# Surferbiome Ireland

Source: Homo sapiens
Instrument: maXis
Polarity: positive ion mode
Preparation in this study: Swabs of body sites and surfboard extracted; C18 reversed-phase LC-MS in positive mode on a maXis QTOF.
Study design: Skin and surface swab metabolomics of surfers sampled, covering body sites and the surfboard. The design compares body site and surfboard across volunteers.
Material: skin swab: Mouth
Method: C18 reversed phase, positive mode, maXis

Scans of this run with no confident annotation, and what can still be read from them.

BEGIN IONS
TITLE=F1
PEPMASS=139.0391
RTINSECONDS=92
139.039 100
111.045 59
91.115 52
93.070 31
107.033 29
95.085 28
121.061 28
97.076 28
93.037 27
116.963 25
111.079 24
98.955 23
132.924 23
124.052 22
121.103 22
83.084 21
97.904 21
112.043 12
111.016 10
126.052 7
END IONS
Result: Likely formula C7H6O3 ([M+H]+, ion C7H7O3+). Some main peaks are unassigned, so the spectrum may be mixed.

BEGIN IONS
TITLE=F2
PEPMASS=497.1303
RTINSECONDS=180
181.050 100 C9H9O4+
182.052 15
325.093 15 C15H17O8+
343.105 13
267.158 12
199.061 8 C9H11O5+
155.070 5 C8H11O3+
494.263 5
125.032 4
116.857 4
364.147 4
81.033 4
435.344 4
227.106 4
123.046 4
344.120 4
289.152 4
211.059 3
365.168 3
342.710 3
215.066 3
105.866 3
251.134 3
313.094 3
357.197 3
116.068 3
137.058 3
167.035 3
215.127 3
255.140 3
271.105 3
309.142 3
343.173 3
398.194 3
339.187 3
180.013 3
END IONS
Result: Likely formula C22H24O13 ([M+H]+, ion C22H25O13+).
Ranked candidates for C22H24O13 [M+H]+: COc1cc(C(=O)OCC2OC(Oc3ccc(O)c(C(=O)O)c3)C(O)C(O)C2O)cc(OC)c1O 0.24; not listed 0.76

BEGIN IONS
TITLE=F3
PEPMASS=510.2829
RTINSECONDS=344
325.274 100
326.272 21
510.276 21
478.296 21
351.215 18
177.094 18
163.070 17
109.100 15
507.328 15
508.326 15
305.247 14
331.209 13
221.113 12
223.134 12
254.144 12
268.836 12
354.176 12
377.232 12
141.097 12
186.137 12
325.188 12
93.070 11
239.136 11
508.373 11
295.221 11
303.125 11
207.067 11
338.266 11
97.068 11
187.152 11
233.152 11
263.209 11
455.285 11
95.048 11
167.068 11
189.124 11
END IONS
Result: Fragments with one fitting formula: 93.070 C7H9+.
